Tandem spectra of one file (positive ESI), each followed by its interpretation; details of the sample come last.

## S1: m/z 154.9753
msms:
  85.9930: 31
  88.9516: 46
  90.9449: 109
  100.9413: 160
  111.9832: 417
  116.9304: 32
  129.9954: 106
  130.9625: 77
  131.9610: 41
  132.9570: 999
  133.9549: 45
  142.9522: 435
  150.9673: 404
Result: Reads as inorganic or metal-containing ion. Estimated probability 0.65. RT = 898 s

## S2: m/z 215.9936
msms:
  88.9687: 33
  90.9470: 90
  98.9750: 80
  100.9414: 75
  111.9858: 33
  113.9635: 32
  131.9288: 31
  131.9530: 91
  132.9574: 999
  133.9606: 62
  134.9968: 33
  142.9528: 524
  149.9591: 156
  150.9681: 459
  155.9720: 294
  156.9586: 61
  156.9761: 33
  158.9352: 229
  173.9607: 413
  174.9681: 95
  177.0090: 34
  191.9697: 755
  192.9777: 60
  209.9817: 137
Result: Reads as inorganic or metal-containing ion. Estimated probability 0.80. RT = 899 s

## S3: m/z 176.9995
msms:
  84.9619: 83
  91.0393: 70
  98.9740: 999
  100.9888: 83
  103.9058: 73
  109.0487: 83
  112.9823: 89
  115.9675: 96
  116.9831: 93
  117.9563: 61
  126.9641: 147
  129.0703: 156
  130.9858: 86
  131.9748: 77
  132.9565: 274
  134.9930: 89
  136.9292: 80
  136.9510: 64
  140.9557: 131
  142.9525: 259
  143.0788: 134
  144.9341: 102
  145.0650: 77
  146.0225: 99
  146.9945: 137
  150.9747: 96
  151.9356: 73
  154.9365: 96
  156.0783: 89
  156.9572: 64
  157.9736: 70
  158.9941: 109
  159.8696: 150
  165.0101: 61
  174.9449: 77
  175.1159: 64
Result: Reads as inorganic or metal-containing ion. Estimated probability 0.65. RT = 901 s

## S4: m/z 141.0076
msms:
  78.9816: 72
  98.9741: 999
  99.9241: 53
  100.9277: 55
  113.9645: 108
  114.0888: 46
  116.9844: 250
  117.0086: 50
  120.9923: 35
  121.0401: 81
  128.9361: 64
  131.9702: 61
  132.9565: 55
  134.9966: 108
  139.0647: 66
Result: Reads as inorganic or metal-containing ion. Estimated probability 0.65. RT = 900 s

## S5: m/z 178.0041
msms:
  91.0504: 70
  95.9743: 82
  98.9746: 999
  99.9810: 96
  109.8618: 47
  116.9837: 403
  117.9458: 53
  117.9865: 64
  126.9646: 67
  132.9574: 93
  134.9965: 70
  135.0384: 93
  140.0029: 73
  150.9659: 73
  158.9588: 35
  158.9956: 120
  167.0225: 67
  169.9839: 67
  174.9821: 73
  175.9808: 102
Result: Reads as inorganic or metal-containing ion. Estimated probability 0.65. RT = 899 s

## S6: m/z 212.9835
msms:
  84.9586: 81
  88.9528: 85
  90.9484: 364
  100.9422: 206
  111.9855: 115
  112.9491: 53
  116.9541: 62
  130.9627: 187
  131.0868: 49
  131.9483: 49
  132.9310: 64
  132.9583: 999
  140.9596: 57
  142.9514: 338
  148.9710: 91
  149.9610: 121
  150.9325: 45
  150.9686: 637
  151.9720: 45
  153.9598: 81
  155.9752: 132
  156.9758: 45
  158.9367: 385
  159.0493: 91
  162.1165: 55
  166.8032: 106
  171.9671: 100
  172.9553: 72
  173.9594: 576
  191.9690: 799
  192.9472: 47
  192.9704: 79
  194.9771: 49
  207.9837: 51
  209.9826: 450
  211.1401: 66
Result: Reads as inorganic or metal-containing ion. Estimated probability 0.80. RT = 899 s

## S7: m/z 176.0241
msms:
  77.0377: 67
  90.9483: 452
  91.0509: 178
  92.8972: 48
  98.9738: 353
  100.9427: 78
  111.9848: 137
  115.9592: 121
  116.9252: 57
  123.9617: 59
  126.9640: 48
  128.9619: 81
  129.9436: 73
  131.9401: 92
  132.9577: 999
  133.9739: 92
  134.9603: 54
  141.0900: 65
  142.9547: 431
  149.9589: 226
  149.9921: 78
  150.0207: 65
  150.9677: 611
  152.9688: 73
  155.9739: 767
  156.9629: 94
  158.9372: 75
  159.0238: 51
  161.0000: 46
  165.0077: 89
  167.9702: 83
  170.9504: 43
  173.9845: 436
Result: Reads as inorganic or metal-containing ion. Estimated probability 0.65. RT = 899 s

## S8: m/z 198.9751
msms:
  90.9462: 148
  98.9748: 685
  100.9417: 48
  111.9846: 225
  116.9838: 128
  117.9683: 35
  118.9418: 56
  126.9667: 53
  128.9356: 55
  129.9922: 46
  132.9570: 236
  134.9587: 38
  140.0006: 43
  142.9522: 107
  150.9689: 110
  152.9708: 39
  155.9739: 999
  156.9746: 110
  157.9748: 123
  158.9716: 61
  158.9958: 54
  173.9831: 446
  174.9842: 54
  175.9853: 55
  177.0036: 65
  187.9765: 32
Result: Reads as inorganic or metal-containing ion. Estimated probability 0.80. RT = 900 s

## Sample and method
Sample origin: Mus musculus
Mass spectrometer: Bruker impact HD (Q-TOF)
Preparation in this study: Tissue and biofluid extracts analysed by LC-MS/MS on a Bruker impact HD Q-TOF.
Run details: time: embryonic day 17.5
Dataset: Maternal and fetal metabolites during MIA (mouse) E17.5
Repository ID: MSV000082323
